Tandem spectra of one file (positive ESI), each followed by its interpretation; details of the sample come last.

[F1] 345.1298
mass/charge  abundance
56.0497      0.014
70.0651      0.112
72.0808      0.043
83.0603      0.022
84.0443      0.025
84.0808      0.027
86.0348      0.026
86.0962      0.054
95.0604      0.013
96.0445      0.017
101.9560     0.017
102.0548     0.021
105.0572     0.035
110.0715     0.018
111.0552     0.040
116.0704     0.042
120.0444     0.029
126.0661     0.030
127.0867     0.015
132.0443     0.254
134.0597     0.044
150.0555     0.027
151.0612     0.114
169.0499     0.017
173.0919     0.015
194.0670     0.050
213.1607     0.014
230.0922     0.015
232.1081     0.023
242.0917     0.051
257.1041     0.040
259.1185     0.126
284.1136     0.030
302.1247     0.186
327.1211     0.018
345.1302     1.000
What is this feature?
Tentative formulas, best first: C15H17N6O4+ 0.64; C15H25N2O3S2+ 0.24. Top candidate: [M+H]+ of C15H16N6O4. Losses from the precursor: HNCO to 302.1247. By mass alone: 151.0612 C6H7N4O+, 126.0661 C5H8N3O+, 116.0704 C5H10NO2+, 111.0552 C5H7N2O+, 86.0962 C5H12N+, 84.0808 C5H10N+, 72.0808 C4H10N+, 70.0651 C4H8N+. Often a marker: 86.0962 (leucine or isoleucine immonium), 70.0651 (proline immonium); isomers are possible. It comes off at 173 s.

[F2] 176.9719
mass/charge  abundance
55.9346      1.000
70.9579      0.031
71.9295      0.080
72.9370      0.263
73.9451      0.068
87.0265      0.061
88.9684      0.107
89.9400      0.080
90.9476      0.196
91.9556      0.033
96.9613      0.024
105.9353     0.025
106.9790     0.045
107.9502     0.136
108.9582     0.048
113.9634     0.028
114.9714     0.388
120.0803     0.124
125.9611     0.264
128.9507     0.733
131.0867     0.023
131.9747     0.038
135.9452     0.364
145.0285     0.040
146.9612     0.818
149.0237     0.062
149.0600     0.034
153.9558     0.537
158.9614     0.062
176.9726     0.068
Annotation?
Reads as inorganic or metal-containing ion. Estimated probability 0.80. It comes off at 166 s.

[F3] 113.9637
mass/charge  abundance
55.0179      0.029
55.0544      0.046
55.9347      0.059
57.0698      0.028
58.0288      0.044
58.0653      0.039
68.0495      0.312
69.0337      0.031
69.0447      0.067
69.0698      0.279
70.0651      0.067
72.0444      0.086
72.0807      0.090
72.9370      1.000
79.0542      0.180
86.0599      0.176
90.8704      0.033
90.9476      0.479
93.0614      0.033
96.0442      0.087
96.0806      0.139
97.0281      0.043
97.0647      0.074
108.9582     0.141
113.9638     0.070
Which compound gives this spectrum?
Reads as iron adduct ion (FeC2H4NO+). Estimated probability 0.97. It comes off at 163 s.

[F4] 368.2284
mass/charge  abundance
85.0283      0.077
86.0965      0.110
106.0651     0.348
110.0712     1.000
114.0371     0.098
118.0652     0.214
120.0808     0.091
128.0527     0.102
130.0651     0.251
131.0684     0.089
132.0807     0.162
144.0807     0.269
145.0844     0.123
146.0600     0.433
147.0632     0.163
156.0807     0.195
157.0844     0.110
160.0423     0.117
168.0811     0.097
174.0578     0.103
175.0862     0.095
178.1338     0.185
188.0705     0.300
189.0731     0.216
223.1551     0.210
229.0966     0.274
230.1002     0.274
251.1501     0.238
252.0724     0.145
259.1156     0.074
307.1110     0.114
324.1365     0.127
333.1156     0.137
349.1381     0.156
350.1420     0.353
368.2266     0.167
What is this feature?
C17H30N5O4+; most likely C17H29N5O4 as [M+H]+. No structure assigned. A better scan would help confirm this. Estimated probability 0.89. It comes off at 170 s.

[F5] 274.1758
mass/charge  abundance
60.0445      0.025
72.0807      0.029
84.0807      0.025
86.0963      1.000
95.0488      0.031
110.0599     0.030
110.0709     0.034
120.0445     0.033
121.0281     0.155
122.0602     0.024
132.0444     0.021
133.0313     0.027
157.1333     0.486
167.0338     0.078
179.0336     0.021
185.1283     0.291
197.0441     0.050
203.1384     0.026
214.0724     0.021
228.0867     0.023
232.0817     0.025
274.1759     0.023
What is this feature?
C12H24N3O4+; most likely C12H23N3O4 as [M+H]+. No structure assigned. Class: Polypeptides. Estimated probability 0.97. It comes off at 161 s.
Chance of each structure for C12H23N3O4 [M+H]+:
- Ile-Ala-Ala, CCC(C)C(N)C(=O)NC(C)C(=O)NC(C)C(=O)O, p=13%
- Leu-Ala-Ala, CC(C)CC(N)C(=O)NC(C)C(=O)NC(C)C(=O)O, p=7%
- Ala-Ile-Ala, CCC(C)C(NC(=O)C(C)N)C(=O)NC(C)C(=O)O, p=5%
- Ala-Leu-Ala, CC(C)CC(NC(=O)C(C)N)C(=O)NC(C)C(=O)O, p=3%
- other, p=72%

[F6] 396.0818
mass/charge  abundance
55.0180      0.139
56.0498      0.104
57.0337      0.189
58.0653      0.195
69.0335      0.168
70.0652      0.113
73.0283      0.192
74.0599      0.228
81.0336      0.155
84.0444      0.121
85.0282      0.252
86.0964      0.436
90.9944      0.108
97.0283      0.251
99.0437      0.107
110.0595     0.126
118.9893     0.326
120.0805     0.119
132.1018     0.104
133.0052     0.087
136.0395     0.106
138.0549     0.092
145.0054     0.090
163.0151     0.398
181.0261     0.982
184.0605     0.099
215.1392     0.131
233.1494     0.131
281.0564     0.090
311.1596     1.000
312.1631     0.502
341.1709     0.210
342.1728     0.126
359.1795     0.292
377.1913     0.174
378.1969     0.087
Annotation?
Ion formula probably C12H24Cl2NO9+. Estimated probability 0.76. It comes off at 140 s.

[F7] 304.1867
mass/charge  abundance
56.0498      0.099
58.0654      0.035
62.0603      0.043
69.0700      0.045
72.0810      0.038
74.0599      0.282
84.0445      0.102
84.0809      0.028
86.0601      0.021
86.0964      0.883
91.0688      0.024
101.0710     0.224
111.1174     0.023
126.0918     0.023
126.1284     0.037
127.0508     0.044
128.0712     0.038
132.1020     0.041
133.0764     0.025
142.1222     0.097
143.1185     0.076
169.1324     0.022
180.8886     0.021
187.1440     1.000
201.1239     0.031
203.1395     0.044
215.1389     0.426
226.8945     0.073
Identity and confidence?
Tentatively Thr-Ala-Ile, CCC(C)C(NC(=O)C(C)NC(=O)C(N)C(C)O)C(=O)O or a related isomer (C13H25N3O5, [M+H]+). Class: Polypeptides. Estimated probability 0.51. It comes off at 158 s.

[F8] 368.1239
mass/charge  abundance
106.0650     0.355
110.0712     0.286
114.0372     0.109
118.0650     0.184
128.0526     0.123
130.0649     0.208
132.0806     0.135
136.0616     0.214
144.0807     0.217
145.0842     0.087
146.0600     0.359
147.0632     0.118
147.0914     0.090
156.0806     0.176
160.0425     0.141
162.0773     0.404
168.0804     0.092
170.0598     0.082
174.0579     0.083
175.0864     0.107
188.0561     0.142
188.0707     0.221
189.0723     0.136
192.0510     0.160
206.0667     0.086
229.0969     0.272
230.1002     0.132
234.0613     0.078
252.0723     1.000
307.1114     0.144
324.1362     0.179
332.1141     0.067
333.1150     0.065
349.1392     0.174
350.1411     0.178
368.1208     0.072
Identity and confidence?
By mass alone: 162.0773 C7H8N5+, 156.0806 C11H10N+, 144.0807 C10H10N+, 136.0616 C5H6N5+, 130.0649 C9H8N+, 118.0650 C8H8N+, 110.0712 C5H8N3+, 106.0650 C7H8N+. Often a marker: 136.0616 (protonated adenine), 130.0649 (indole methylene), 110.0712 (histidine immonium); isomers are possible. It comes off at 166 s.

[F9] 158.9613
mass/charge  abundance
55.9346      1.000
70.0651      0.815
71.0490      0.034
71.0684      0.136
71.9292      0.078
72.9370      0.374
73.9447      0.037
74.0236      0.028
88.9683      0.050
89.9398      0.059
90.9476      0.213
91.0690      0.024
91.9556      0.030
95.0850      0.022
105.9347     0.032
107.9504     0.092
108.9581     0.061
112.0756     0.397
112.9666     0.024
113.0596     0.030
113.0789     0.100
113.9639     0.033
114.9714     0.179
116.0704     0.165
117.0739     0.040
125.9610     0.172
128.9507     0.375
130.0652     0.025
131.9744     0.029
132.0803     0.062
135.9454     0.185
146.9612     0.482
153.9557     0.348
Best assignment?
Reads as iron adduct ion (FeC3H5NO3+). Estimated probability 0.97. It comes off at 145 s.

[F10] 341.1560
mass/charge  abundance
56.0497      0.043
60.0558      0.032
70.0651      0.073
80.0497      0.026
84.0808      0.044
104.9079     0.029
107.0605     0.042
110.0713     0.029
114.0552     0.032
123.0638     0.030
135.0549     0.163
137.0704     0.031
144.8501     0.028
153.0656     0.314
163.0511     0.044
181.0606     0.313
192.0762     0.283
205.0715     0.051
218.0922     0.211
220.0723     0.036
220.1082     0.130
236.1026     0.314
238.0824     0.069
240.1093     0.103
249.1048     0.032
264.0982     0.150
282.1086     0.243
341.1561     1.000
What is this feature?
Tentative formulas, best first: C13H21N6O5+ 0.24. By mass alone: 137.0704 C7H9N2O+, 114.0552 C5H8NO2+, 110.0713 C5H8N3+, 107.0605 C6H7N2+, 84.0808 C5H10N+, 80.0497 C5H6N+, 70.0651 C4H8N+, 56.0497 C3H6N+. Often a marker: 70.0651 (proline immonium); isomers are possible. It comes off at 145 s.

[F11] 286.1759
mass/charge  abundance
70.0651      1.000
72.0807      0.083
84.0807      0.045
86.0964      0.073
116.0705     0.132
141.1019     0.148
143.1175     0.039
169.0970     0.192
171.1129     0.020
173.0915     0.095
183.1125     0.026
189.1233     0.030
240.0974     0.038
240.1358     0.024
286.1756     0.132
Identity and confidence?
Tentatively Ala-Pro-Val, CC(N)C(=O)N1CCCC1C(=O)NC(C(=O)O)C(C)C or a related isomer (C13H23N3O4, [M+H]+). Estimated probability 0.60. It comes off at 170 s.
Chance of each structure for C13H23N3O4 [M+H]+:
- Ala-Pro-Val, CC(N)C(=O)N1CCCC1C(=O)NC(C(=O)O)C(C)C, p=60%
- other, p=40%

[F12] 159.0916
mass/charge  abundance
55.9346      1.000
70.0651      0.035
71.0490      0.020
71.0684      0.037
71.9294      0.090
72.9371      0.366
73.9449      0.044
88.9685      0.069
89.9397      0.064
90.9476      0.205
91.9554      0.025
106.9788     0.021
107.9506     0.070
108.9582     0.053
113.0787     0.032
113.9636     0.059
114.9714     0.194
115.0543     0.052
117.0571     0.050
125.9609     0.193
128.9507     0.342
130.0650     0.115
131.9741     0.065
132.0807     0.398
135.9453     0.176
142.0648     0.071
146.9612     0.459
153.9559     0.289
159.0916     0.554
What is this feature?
Reads as inorganic or metal-containing ion. Estimated probability 0.80. It comes off at 150 s.

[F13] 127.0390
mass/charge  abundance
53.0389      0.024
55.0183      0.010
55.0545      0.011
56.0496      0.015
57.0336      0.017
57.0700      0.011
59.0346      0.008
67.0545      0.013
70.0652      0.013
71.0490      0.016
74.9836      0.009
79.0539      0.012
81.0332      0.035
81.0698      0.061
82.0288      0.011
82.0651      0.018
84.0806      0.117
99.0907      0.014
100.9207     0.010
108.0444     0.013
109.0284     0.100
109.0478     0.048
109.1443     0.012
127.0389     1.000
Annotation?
Losses from the precursor: H2O to 109.0284, CH2O2 to 81.0332, C2H2O3 to 53.0389. By mass alone: 109.0284 C6H5O2+, 82.0288 C4H4NO+, 81.0332 C5H5O+, 79.0539 C6H7+, 71.0490 C4H7O+, 67.0545 C5H7+, 57.0336 C3H5O+, 53.0389 C4H5+. It comes off at 161 s.

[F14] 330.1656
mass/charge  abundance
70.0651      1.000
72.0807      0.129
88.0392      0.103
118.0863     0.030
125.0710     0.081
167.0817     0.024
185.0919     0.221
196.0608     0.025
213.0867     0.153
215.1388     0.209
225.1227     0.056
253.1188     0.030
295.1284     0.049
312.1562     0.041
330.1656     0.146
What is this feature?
Tentatively Asp-Pro-Val, CC(C)C(NC(=O)C1CCCN1C(=O)C(N)CC(=O)O)C(=O)O or a related isomer (C14H23N3O6, [M+H]+). Class: Carboxylic acids and derivatives. Estimated probability 0.68. It comes off at 140 s.
Chance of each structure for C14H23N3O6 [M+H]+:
- Asp-Pro-Val, CC(C)C(NC(=O)C1CCCN1C(=O)C(N)CC(=O)O)C(=O)O, p=68%
- other, p=32%

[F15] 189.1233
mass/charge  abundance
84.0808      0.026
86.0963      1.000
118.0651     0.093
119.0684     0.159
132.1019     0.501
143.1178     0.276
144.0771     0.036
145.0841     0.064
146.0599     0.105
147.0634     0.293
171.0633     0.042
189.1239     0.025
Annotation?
Tentatively Gly-Ile, CCC(C)C(NC(=O)CN)C(=O)O or a related isomer (C8H16N2O3, [M+H]+). Class: Carboxylic acids and derivatives. Estimated probability 0.58. It comes off at 146 s.
Chance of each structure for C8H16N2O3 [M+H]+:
- Gly-Leu, CC(C)CC(NC(=O)CN)C(=O)O, p=30%
- Gly-Ile, CCC(C)C(NC(=O)CN)C(=O)O, p=11%
- other, p=59%

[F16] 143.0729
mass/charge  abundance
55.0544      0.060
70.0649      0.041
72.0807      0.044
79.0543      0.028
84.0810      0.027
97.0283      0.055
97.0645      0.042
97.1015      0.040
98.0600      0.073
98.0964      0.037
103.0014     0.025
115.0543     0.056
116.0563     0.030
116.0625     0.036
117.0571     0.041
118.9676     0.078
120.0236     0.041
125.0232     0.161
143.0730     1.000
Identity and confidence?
Losses from the precursor: HCN to 116.0625. By mass alone: 115.0543 C9H7+. It comes off at 173 s.

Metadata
Organism: Mus musculus
Instrument: Q Exactive
Material: cecum
Extract: 70% methanol
Project: BAAT knockout mouse metabolome
Keywords: Mouse, bile acid, BAAT
